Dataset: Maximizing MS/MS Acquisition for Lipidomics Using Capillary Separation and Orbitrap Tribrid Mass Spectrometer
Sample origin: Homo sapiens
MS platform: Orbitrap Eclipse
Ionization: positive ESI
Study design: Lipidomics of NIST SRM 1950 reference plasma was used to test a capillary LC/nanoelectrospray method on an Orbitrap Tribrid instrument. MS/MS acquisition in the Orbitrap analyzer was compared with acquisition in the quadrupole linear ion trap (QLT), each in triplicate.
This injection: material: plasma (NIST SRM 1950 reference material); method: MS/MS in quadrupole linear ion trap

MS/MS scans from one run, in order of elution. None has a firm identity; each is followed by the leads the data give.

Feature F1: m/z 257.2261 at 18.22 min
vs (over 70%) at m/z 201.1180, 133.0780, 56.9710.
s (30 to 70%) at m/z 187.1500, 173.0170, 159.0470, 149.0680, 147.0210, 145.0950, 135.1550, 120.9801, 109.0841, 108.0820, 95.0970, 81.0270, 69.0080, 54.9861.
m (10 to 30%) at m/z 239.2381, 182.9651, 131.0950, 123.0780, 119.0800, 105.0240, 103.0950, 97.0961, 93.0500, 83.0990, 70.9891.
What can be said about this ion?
No confident formula. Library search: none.

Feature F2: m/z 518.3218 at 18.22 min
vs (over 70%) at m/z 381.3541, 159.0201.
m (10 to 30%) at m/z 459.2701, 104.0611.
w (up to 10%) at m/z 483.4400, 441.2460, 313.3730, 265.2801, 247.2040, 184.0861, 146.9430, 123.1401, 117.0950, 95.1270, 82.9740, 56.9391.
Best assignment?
Tentatively the lipid LPC 16:0 (C24H50NO7P, [M+Na]+). A better scan would help confirm this. Confidence 0.57.
Peak assignments: m/z 104.0611 C8H8+•

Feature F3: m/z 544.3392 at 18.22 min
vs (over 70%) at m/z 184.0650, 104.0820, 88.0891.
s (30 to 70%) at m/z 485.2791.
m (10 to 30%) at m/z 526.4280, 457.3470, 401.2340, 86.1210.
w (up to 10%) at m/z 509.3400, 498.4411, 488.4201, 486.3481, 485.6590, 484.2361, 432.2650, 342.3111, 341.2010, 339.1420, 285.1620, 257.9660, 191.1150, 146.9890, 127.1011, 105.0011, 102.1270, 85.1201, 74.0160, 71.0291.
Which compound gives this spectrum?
Tentatively the lipid LPC 18:1 (C26H52NO7P, [M+Na]+). This ion alone may not settle the call. Confidence 0.61.
Peak assignments: m/z 102.1270 C6H16N+

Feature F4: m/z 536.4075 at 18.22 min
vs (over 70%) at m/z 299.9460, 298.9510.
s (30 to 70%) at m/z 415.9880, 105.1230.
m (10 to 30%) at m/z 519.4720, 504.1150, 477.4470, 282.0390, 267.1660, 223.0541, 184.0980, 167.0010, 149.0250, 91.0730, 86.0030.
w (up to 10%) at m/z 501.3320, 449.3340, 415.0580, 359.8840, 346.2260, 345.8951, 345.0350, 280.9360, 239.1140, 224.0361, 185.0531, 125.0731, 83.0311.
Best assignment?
Composition C28H59NO6P+; not identified further. A better scan would help confirm this. Much of the strong signal is not assigned to this ion.

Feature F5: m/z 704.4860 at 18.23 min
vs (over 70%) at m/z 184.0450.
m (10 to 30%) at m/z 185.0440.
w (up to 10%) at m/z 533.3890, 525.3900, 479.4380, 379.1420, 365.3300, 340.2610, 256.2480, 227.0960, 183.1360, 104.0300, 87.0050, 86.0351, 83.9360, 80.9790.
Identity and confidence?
Best ion formula, uncertain: C37H71NO9P+. A better scan would help confirm this.

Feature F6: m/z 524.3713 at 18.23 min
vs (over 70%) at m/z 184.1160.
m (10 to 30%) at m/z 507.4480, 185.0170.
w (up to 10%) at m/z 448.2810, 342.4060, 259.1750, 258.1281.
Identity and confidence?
Composition C26H55NO7P+; not identified further. A better scan would help confirm this. Much of the strong signal is not assigned to this ion.

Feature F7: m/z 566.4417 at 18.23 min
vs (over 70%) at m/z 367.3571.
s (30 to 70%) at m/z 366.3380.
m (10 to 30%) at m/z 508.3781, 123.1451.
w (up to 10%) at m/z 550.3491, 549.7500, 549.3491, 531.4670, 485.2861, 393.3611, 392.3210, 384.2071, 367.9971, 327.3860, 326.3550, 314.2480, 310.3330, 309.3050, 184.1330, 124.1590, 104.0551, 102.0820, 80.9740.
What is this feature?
Best ion formula, uncertain: C33H60NO6+. A better scan would help confirm this. Confidence 0.84.
Peak assignments: m/z 367.3571 C24H47O2+

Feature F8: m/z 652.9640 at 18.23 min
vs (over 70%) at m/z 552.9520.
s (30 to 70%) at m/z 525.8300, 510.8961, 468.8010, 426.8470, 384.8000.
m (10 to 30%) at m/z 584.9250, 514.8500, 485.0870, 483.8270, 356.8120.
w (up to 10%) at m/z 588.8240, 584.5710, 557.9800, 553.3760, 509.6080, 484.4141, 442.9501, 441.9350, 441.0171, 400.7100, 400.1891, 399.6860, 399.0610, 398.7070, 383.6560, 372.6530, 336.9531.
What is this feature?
Reads as inorganic or metal-containing ion. Confidence 0.65.

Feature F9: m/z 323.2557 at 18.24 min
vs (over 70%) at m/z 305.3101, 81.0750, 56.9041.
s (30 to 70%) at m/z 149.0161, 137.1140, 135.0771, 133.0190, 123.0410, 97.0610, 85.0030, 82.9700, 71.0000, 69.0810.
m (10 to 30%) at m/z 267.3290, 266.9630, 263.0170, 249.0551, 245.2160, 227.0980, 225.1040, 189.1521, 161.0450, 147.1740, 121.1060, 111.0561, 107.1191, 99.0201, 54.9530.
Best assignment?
Composition C18H36NaO3+; not identified further. This ion alone may not settle the call.

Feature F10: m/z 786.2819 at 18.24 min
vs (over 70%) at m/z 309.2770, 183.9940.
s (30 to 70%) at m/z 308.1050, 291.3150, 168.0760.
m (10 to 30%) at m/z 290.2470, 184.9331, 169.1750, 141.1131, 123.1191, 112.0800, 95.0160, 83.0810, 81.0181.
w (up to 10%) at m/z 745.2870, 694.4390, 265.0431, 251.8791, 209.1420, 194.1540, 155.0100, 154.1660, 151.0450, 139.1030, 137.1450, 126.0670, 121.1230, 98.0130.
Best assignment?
No confident formula. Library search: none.

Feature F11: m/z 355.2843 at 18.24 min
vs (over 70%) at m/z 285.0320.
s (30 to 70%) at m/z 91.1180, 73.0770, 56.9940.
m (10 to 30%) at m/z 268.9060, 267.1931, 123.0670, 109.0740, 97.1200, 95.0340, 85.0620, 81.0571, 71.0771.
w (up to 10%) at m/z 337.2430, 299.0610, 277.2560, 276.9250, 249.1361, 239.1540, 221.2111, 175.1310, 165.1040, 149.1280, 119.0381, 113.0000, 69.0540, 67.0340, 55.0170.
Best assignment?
Composition C21H39O4+; not identified further. A better scan would help confirm this. Much of the strong signal is not assigned to this ion.

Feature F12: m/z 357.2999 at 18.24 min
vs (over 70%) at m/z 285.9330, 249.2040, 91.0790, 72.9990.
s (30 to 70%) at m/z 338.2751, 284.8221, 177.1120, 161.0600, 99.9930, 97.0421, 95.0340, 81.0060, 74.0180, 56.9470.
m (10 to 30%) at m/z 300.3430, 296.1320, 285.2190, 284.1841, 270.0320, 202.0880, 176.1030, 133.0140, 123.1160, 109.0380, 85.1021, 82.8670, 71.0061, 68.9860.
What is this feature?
Best ion formula, uncertain: C21H41O4+.

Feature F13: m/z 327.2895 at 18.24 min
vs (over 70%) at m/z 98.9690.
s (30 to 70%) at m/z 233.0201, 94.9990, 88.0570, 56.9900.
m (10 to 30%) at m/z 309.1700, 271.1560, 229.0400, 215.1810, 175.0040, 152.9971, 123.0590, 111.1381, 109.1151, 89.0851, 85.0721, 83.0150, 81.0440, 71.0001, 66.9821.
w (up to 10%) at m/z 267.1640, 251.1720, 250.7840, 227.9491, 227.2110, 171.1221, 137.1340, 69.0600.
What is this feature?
Best ion formula, uncertain: C20H39O3+. A better scan would help confirm this.

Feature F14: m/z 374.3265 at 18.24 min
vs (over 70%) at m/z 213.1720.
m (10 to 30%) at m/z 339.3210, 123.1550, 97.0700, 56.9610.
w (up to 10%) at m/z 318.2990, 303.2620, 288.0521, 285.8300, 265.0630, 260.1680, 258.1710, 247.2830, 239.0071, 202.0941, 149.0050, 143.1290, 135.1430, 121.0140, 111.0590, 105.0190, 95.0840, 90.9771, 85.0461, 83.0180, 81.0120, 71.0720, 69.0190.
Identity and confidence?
Best ion formula, uncertain: C21H44NO4+. Confidence 0.57.

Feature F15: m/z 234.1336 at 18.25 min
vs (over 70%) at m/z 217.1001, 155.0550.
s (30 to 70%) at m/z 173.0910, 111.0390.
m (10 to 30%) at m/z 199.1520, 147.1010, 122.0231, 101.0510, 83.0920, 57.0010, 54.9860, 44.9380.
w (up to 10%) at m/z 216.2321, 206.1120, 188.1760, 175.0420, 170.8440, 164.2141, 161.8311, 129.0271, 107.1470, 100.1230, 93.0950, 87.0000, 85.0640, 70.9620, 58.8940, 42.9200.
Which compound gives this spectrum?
Best ion formula, uncertain: C10H20NO5+. Much of the strong signal is not assigned to this ion.
